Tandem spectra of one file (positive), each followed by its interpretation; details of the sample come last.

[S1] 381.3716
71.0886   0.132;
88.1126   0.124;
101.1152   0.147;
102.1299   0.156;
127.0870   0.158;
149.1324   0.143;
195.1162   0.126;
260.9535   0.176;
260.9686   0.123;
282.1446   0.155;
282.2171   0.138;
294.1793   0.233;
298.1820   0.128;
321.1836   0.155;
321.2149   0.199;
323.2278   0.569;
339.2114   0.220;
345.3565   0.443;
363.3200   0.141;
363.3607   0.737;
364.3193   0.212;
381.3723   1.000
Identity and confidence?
Neutral losses: H2O to 363.3607. Small ions: 149.1324 C11H17+, 88.1126 C5H14N+. Eluted at 3.3 min.

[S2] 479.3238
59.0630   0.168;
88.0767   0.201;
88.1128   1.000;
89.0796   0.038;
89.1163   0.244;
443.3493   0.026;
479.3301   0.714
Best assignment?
Small ions: 88.1128 C5H14N+, 88.0767 C4H10NO+. Eluted at 3.3 min.

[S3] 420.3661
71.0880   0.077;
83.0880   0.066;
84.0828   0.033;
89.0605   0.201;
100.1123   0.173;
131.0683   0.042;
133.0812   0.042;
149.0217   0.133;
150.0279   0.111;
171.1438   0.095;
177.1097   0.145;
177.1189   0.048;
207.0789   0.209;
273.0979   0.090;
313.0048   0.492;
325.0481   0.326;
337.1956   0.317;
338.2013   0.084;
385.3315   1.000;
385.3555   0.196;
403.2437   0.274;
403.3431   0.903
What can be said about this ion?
Neutral losses: H2O + NH3 to 385.3315. Small ions: 100.1123 C6H14N+, 89.0605 C4H9O2+. Eluted at 3.3 min.

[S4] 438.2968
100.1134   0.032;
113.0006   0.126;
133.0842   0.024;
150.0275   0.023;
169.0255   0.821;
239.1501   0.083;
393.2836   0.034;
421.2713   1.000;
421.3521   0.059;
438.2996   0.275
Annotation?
Neutral losses: NH3 to 421.2713. Tentative formulas, best first: C21H45NO6P+ (61% of fragment height). Assuming C21H45NO6P+: assigned ions: 421.2713 C21H42O6P+, 169.0255 C4H10O5P+, 113.0006 CH6O4P+. Eluted at 3.3 min.

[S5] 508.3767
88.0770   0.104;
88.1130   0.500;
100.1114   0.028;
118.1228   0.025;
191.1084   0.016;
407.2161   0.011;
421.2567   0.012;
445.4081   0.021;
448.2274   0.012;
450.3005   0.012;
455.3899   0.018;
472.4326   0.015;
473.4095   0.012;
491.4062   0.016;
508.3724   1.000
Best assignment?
Small ions: 100.1114 C6H14N+, 88.1130 C5H14N+. Tentative formulas, best first: C26H55NO6P+ (41% of fragment height); C33H50NO3+ (37% of fragment height). Eluted at 3.3 min.

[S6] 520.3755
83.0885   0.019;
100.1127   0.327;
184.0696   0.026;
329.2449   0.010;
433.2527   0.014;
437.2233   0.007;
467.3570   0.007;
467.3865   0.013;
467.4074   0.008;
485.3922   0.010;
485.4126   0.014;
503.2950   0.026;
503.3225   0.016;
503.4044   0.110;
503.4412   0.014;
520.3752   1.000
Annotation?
Best ion formula, uncertain: C27H55NO6P+. A better scan would help confirm this. Estimated probability 0.76. Eluted at 3.3 min.
Peak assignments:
  100.1127 C6H14N+
  520.3752 C27H55NO6P+ (precursor)

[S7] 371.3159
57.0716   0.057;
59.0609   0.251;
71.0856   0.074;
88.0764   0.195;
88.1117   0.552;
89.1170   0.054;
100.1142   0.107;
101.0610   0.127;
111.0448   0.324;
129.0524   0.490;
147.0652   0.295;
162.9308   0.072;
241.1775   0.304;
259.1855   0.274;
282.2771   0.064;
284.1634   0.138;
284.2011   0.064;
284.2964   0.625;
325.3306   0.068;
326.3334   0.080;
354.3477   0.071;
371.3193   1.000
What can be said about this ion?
Small ions: 111.0448 C6H7O2+, 88.1117 C5H14N+, 88.0764 C4H10NO+, 71.0856 C5H11+, 59.0609 C2H7N2+. Eluted at 3.3 min.

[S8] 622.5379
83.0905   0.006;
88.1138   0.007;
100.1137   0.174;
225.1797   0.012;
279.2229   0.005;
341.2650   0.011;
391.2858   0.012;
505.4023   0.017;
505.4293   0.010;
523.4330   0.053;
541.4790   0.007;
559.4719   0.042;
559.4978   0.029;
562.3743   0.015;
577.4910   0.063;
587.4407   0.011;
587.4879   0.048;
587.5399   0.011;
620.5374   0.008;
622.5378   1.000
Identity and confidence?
Best ion formula, uncertain: C38H72NO5+. A better scan would help confirm this. Eluted at 3.4 min.

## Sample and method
Source: Homo sapiens
Clinical group: healthy control
Treatment: peak exercise
Method: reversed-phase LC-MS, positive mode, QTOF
Material: plasma
Data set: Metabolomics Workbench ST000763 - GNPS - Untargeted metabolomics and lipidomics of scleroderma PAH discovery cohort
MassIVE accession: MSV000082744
